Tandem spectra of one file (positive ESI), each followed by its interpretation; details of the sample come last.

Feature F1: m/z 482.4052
- [111.1159] 0.04 <C8H15+>
- [113.1319] 0.05 <C8H17+>
- [127.1475] 0.10 <C9H19+>
- [133.0858] 1.00
- [134.0923] 0.11
- [177.1121] 0.59
- [178.1133] 0.09
- [183.2102] 0.19 <C13H27+>
- [195.1238] 0.12 <C8H19O5+>
- [221.1364] 0.07
- [227.2381] 0.09 <C15H31O+>
- [239.1506] 0.12 <C10H23O6+>
- [252.1645] 0.11
- [271.2620] 0.08
- [283.1737] 0.53 <C12H27O7+ (C13H29N lost)>
- [284.1768] 0.06
- [377.3276] 0.04 <C21H45O5+ (C4H11NO2 lost)>
- [465.3760] 0.24 <C25H53O7+ (NH3 lost)>
- [466.3801] 0.06
Assignment: C25H56NO7+; most likely C25H52O7 as [M+NH4]+. No structure assigned. RT = 9.1 min.
Structure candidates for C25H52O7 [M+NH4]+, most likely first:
CCCCCCCCCCCCCOCCOCCOCCOCCOCCOCCO, p=24%
CCCCCCCCCCCC(C)OCCOCCOCCOCCOCCOCCO (in silico), p=8%
none of these, p=68%

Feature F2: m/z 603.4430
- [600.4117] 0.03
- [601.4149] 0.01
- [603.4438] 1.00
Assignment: Best ion formula, uncertain: C31H64NaO9+. This scan alone may not settle the call. RT = 9.7 min

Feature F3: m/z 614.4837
- [111.1161] 0.05 <C8H15+>
- [113.1323] 0.05 <C8H17+>
- [117.0916] 0.06 <C6H13O2+>
- [131.0707] 0.05 <C6H11O3+>
- [133.0858] 1.00 <C6H13O3+>
- [134.0883] 0.12
- [175.0972] 0.06 <C8H15O4+>
- [177.1123] 0.57
- [178.1138] 0.06
- [183.2109] 0.24 <C13H27+>
- [221.1385] 0.16 <C10H21O5+>
- [227.2353] 0.11 <C15H31O+>
- [239.1501] 0.05 <C10H23O6+>
- [265.1651] 0.07 <C12H25O6+>
- [271.2622] 0.21 <C17H35O2+>
- [283.1754] 0.05 <C12H27O7+>
- [315.2873] 0.15 <C19H39O3+>
- [371.2280] 0.08 <C16H35O9+>
- [415.2541] 0.19 <C18H39O10+ (C13H29N lost)>
- [597.4556] 0.21 <C31H65O10+ (NH3 lost)>
- [598.4572] 0.10
- [614.4813] 0.14 <precursor>
Assignment: [M+NH4]+ of C31H64O10; a weak lead is CCCCCCCCCCCCCOCCOCCOCCOCCOCCOCCOCCOCCOCCO or something close to it. RT = 9.0 min.
Structure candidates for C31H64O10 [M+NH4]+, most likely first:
CCCCCCCCCCCCCOCCOCCOCCOCCOCCOCCOCCOCCOCCO, p=37%
CC(C)CCCCCCCCCCOCCOCCOCCOCCOCCOCCOCCOCCOCCO, p=6%
CCCCCCCCCCC(C)COCCOCCOCCOCCOCCOCCOCCOCCOCCO, p=4%
none of these, p=53%

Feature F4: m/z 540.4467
- [117.0907] 0.06 <C6H13O2+>
- [127.1475] 0.07 <C9H19+>
- [133.0853] 1.00
- [134.0885] 0.11
- [135.1006] 0.08 <C6H15O3+>
- [177.1120] 0.65
- [178.1157] 0.06
- [195.1215] 0.09 <C8H19O5+>
- [197.2258] 0.16 <C14H29+>
- [221.1378] 0.10
- [239.1486] 0.08 <C10H23O6+>
- [241.2504] 0.09 <C16H33O+>
- [265.1699] 0.07
- [283.1753] 0.10 <C12H27O7+>
- [285.2781] 0.20 <C18H37O2+>
- [327.2005] 0.35 <C14H31O8+>
- [328.2060] 0.09
- [329.3068] 0.11
- [457.3487] 0.17
- [458.3568] 0.10
- [523.4185] 0.33 <C28H59O8+ (NH3 lost)>
- [524.4238] 0.11
Assignment: C28H62NO8+; most likely C28H58O8 as [M+NH4]+. No structure assigned. This scan alone may not settle the call. RT = 9.5 min.
Structure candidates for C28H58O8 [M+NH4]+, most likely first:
CCCCCCCCCCCCCCOCCOCCOCCOCCOCCOCCOCCO, p=36%
none of these, p=64%

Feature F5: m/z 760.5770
- [117.0909] 0.11 <C6H13O2+>
- [131.0725] 0.06
- [133.0861] 1.00 <C6H13O3+>
- [134.0897] 0.11
- [141.1627] 0.06 <C10H21+>
- [155.1783] 0.06 <C11H23+>
- [161.1153] 0.09 <C8H17O3+>
- [177.1117] 0.75
- [184.0727] 0.06
- [197.2263] 0.11 <C14H29+>
- [221.1376] 0.17 <C10H21O5+>
- [241.2495] 0.09
- [265.1638] 0.08 <C12H25O6+>
- [285.2786] 0.13 <C18H37O2+>
- [329.3036] 0.10 <C20H41O3+>
- [369.2978] 0.22 <C22H41O4+>
- [370.2995] 0.06
- [547.3295] 0.10 <C24H51O13+>
- [743.5475] 0.17 <C38H79O13+ (NH3 lost)>
- [744.5496] 0.14 <C37H78NO13+ (CH4 lost)>
- [745.5618] 0.06
- [760.5725] 0.36 <precursor>
Assignment: [M+NH4]+ of C38H78O13; a weak lead is CCCCCCCCCCCCCCOCCOCCOCCOCCOCCOCCOCCOCCOCCOCCOCCOCCO or something close to it. RT = 9.4 min.
Structure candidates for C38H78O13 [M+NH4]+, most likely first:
CCCCCCCCCCCCCCOCCOCCOCCOCCOCCOCCOCCOCCOCCOCCOCCOCCO, p=38%
none of these, p=62%

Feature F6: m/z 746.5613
- [117.0905] 0.12 <C6H13O2+>
- [127.1458] 0.07
- [131.0701] 0.08 <C6H11O3+>
- [133.0856] 1.00 <C6H13O3+>
- [161.1157] 0.07 <C8H17O3+>
- [175.0937] 0.09
- [177.1122] 0.79
- [183.2103] 0.28 <C13H27+>
- [219.1230] 0.07 <C10H19O5+>
- [221.1384] 0.20 <C10H21O5+>
- [227.2362] 0.14 <C15H31O+>
- [265.1628] 0.10 <C12H25O6+>
- [271.2630] 0.31 <C17H35O2+>
- [309.1883] 0.08
- [315.2898] 0.19 <C19H39O3+>
- [353.2163] 0.07 <C16H33O8+>
- [383.1846] 0.12
- [397.2381] 0.07 <C25H33O4+>
- [547.3263] 0.16 <C24H51O13+ (C13H29N lost)>
- [729.5360] 0.38 <C37H77O13+ (NH3 lost)>
- [730.5375] 0.19 <C36H76NO13+ (CH4 lost)>
- [746.5584] 0.50 <precursor>
Assignment: Best ion formula, uncertain: C37H80NO13+. RT = 8.9 min.
Structure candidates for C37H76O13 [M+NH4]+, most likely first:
CCCCCCCCCCCCCOCCOCCOCCOCCOCCOCCOCCOCCOCCOCCOCCOCCO, p=28%
CC(C)CCCCCCCCCCOCCOCCOCCOCCOCCOCCOCCOCCOCCOCCOCCOCCO, p=4%
CCCCCCC(CCCCC)COCCOCCOCCOCCOCCOCCOCCOCCOCCOCCOCCOCCO, p=3%
none of these, p=65%

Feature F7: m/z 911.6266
- [133.0852] 0.01 <C6H13O3+>
- [177.1116] 0.01
- [265.1661] 0.01 <C12H25O6+>
- [908.6725] 0.01
- [909.6175] 0.01
- [911.6283] 1.00 <precursor>
Assignment: Best ion formula, uncertain: C45H92NaO16+. RT = 9.7 min.
Structure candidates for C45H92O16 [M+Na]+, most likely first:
CCCCCCCCCCCCCCCOCCOCCOCCOCCOCCOCCOCCOCCOCCOCCOCCOCCOCCOCCOCCO, p=41%
none of these, p=59%

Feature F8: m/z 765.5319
- [283.2620] 0.01 <C18H35O2+>
- [471.2403] 0.01 <C20H39O12+>
- [763.5224] 0.02
- [765.5316] 1.00 <precursor>
Assignment: The ion is C38H78NaO13+. Another ion of the same compound would help confirm this. RT = 9.3 min

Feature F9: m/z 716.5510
- [89.0591] 0.06 <C4H9O2+>
- [117.0899] 0.14 <C6H13O2+>
- [127.1479] 0.07 <C9H19+>
- [133.0863] 1.00 <C6H13O3+>
- [134.0902] 0.06
- [161.1166] 0.06 <C8H17O3+>
- [175.0947] 0.12 <C8H15O4+>
- [177.1125] 0.93
- [178.1161] 0.09
- [197.2259] 0.25 <C14H29+>
- [198.2306] 0.08
- [221.1361] 0.20 <C10H21O5+>
- [241.2509] 0.10 <C16H33O+>
- [265.1629] 0.13 <C12H25O6+>
- [285.2789] 0.25 <C18H37O2+>
- [329.3051] 0.16 <C20H41O3+>
- [353.2160] 0.09 <C16H33O8+>
- [371.2277] 0.06 <C16H35O9+>
- [503.3025] 0.09 <C22H47O12+>
- [699.5235] 0.32 <C36H75O12+ (NH3 lost)>
- [700.5244] 0.12
- [716.5482] 0.48 <precursor>
Assignment: C36H78NO12+; most likely C36H74O12 as [M+NH4]+. No structure assigned. RT = 9.4 min.
Structure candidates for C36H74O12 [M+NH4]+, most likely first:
CCCCCCCCCCCCCCOCCOCCOCCOCCOCCOCCOCCOCCOCCOCCOCCO, p=43%
none of these, p=57%

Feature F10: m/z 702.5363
- [113.1322] 0.05 <C8H17+>
- [117.0907] 0.07 <C6H13O2+>
- [127.1480] 0.05 <C9H19+>
- [133.0855] 1.00 <C6H13O3+>
- [134.0885] 0.05
- [175.0973] 0.07 <C8H15O4+>
- [177.1122] 0.65
- [178.1142] 0.05
- [183.2100] 0.18 <C13H27+>
- [221.1373] 0.17 <C10H21O5+>
- [227.2370] 0.06 <C15H31O+>
- [265.1629] 0.11 <C12H25O6+>
- [271.2625] 0.14 <C17H35O2+>
- [283.1740] 0.04 <C12H27O7+>
- [309.1880] 0.05
- [315.2890] 0.10 <C19H39O3+>
- [316.2904] 0.04
- [397.2386] 0.04
- [503.3058] 0.11 <C22H47O12+ (C13H29N lost)>
- [685.5081] 0.24 <C35H73O12+ (NH3 lost)>
- [686.5090] 0.10
- [702.5358] 0.32 <precursor>
Assignment: C35H76NO12+; most likely C35H72O12 as [M+NH4]+. No structure assigned. RT = 9.0 min.
Structure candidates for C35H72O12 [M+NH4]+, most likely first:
CCCCCCCCCCCCCOCCOCCOCCOCCOCCOCCOCCOCCOCCOCCOCCO, p=32%
CC(C)CCCCCCCCCCOCCOCCOCCOCCOCCOCCOCCOCCOCCOCCOCCO, p=4%
none of these, p=64%

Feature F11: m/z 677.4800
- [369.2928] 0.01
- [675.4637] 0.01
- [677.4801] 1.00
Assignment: The ion is C34H70NaO11+. Another ion of the same compound would help confirm this. RT = 9.4 min

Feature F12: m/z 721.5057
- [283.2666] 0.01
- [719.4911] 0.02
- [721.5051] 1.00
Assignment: Best ion formula, uncertain: C36H74NaO12+. Another ion of the same compound would help confirm this. RT = 9.4 min

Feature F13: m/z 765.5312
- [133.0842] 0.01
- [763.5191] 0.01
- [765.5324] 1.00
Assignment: Best ion formula, uncertain: C38H78NaO13+. Another ion of the same compound would help confirm this. RT = 9.4 min

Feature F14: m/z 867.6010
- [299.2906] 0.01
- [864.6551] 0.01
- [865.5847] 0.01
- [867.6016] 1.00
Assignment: Best ion formula, uncertain: C43H88NaO15+. This scan alone may not settle the call. RT = 9.8 min

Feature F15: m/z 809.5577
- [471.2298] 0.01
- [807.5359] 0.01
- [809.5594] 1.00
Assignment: Best ion formula, uncertain: C40H82NaO14+. Another ion of the same compound would help confirm this. RT = 9.3 min

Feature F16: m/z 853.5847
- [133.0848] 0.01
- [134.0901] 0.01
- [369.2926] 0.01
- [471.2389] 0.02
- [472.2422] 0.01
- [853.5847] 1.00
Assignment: Best ion formula, uncertain: C42H86NaO15+. Another ion of the same compound would help confirm this. RT = 9.3 min

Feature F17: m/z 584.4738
- [117.0912] 0.06 <C6H13O2+>
- [127.1513] 0.06
- [131.0715] 0.06 <C6H11O3+>
- [133.0859] 1.00 <C6H13O3+>
- [134.0896] 0.08
- [141.1627] 0.06 <C10H21+>
- [177.1119] 0.73
- [197.2267] 0.11 <C14H29+>
- [221.1387] 0.18 <C10H21O5+>
- [241.2511] 0.11 <C16H33O+>
- [265.1681] 0.06
- [283.1792] 0.06
- [285.2755] 0.14 <C18H37O2+>
- [327.2031] 0.06 <C14H31O8+>
- [329.3036] 0.15
- [371.2281] 0.30 <C16H35O9+>
- [501.3773] 0.37
- [502.3787] 0.24
- [503.3809] 0.07
- [567.4453] 0.18 <C30H63O9+ (NH3 lost)>
- [568.4471] 0.10 <C29H62NO9+ (CH4 lost)>
- [584.4667] 0.10 <precursor>
Assignment: [M+NH4]+ of C30H62O9; a weak lead is CCCCCCCCCCCCCCOCCOCCOCCOCCOCCOCCOCCOCCO or something close to it. RT = 9.5 min.
Structure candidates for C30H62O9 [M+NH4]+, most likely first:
CCCCCCCCCCCCCCOCCOCCOCCOCCOCCOCCOCCOCCO, p=51%
none of these, p=49%

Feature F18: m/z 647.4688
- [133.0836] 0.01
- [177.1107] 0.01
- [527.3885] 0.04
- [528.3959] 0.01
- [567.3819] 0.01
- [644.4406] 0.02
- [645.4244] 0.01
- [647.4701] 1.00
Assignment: C33H68NaO10+; most likely C33H68O10 as [M+Na]+. No structure assigned. This scan alone may not settle the call. RT = 9.7 min.
Structure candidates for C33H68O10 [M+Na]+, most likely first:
CCCCCCCCCCCCCCCOCCOCCOCCOCCOCCOCCOCCOCCOCCO, p=28%
CCCCCCCCCCCCCOCCOCCOCCOCCOCCOCCOCCOCCOCCOCC, p=8%
CCCCCCCCCCCCOCC(C)OCC(C)OCC(C)OCCOCCOCCOCCOCCOCCO, p=4%
none of these, p=60%

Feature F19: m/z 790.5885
- [113.1329] 0.08 <C8H17+>
- [117.0908] 0.08 <C6H13O2+>
- [127.1493] 0.06 <C9H19+>
- [131.0687] 0.07 <C6H11O3+>
- [133.0861] 1.00 <C6H13O3+>
- [134.0907] 0.09
- [141.1651] 0.06 <C10H21+>
- [159.1012] 0.06 <C8H15O3+>
- [161.1180] 0.06 <C8H17O3+>
- [177.1124] 0.98
- [178.1155] 0.07
- [183.2097] 0.28 <C13H27+>
- [221.1370] 0.20 <C10H21O5+>
- [227.2340] 0.13
- [265.1652] 0.18 <C12H25O6+>
- [271.2633] 0.22 <C17H35O2+>
- [309.1920] 0.08 <C14H29O7+>
- [315.2896] 0.17 <C19H39O3+>
- [591.3624] 0.09 <C26H55O14+ (C13H29N lost)>
- [773.5621] 0.35 <C39H81O14+ (NH3 lost)>
- [774.5629] 0.10
- [790.5882] 0.67 <precursor>
Assignment: Best ion formula, uncertain: C39H84NO14+. RT = 8.9 min.
Structure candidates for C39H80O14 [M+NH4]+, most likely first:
CCCCCCCCCCCCCOCCOCCOCCOCCOCCOCCOCCOCCOCCOCCOCCOCCOCCO, p=22%
CC(C)CCCCCCCCCCOCCOCCOCCOCCOCCOCCOCCOCCOCCOCCOCCOCCOCCO, p=4%
none of these, p=74%

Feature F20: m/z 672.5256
- [117.0902] 0.09 <C6H13O2+>
- [127.1475] 0.06 <C9H19+>
- [131.0684] 0.06 <C6H11O3+>
- [133.0860] 1.00 <C6H13O3+>
- [134.0886] 0.09
- [141.1651] 0.08 <C10H21+>
- [155.1781] 0.08 <C11H23+>
- [175.0963] 0.08 <C8H15O4+>
- [177.1118] 0.79
- [178.1157] 0.08
- [197.2257] 0.17 <C14H29+>
- [221.1394] 0.19 <C10H21O5+>
- [239.1501] 0.06 <C10H23O6+>
- [241.2519] 0.16 <C16H33O+>
- [265.1656] 0.15 <C12H25O6+>
- [285.2792] 0.25 <C18H37O2+>
- [309.1884] 0.08
- [329.3054] 0.15 <C20H41O3+>
- [459.2814] 0.16 <C20H43O11+>
- [655.4990] 0.46 <C34H71O11+ (NH3 lost)>
- [656.5029] 0.14
- [672.5251] 0.32 <precursor>
Assignment: [M+NH4]+ of C34H70O11; a weak lead is CCCCCCCCCCCCCCOCCOCCOCCOCCOCCOCCOCCOCCOCCOCCO or something close to it. RT = 9.4 min.
Structure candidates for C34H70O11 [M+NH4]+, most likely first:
CCCCCCCCCCCCCCOCCOCCOCCOCCOCCOCCOCCOCCOCCOCCO, p=52%
none of these, p=48%

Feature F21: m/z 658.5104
- [117.0913] 0.08 <C6H13O2+>
- [127.1480] 0.09 <C9H19+>
- [133.0860] 1.00 <C6H13O3+>
- [134.0892] 0.10
- [175.0968] 0.05 <C8H15O4+>
- [177.1119] 0.86
- [178.1150] 0.07
- [183.2110] 0.20 <C13H27+>
- [221.1374] 0.17 <C10H21O5+>
- [227.2353] 0.11 <C15H31O+>
- [265.1631] 0.14 <C12H25O6+>
- [271.2617] 0.23 <C17H35O2+>
- [272.2649] 0.05
- [309.1900] 0.05 <C14H29O7+>
- [315.2878] 0.16 <C19H39O3+>
- [316.2953] 0.05
- [371.2282] 0.05 <C16H35O9+>
- [459.2780] 0.14 <C20H43O11+ (C13H29N lost)>
- [460.2821] 0.05
- [641.4818] 0.31 <C33H69O11+ (NH3 lost)>
- [642.4868] 0.12
- [658.5094] 0.29 <precursor>
Assignment: [M+NH4]+ of C33H68O11; a weak lead is C13-Alcohol-10-ethoxylate, CCCCCCCCCCCCCOCCOCCOCCOCCOCCOCCOCCOCCOCCOCCO or something close to it. RT = 9.0 min.
Structure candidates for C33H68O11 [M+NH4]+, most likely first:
C13-Alcohol-10-ethoxylate, CCCCCCCCCCCCCOCCOCCOCCOCCOCCOCCOCCOCCOCCOCCO, p=41%
CC(C)CCCCCCCCCCOCCOCCOCCOCCOCCOCCOCCOCCOCCOCCO, p=4%
none of these, p=55%

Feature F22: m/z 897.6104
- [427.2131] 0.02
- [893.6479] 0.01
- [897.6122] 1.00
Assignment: C44H90NaO16+; most likely C44H90O16 as [M+Na]+. No structure assigned. Another ion of the same compound would help confirm this. RT = 9.3 min

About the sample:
Source given for the study: Homo sapiens
Instrument: maXis
Health: no asthma
Material: child mattress dust
Data set: Mattress Dust
Tags: asthma
MassIVE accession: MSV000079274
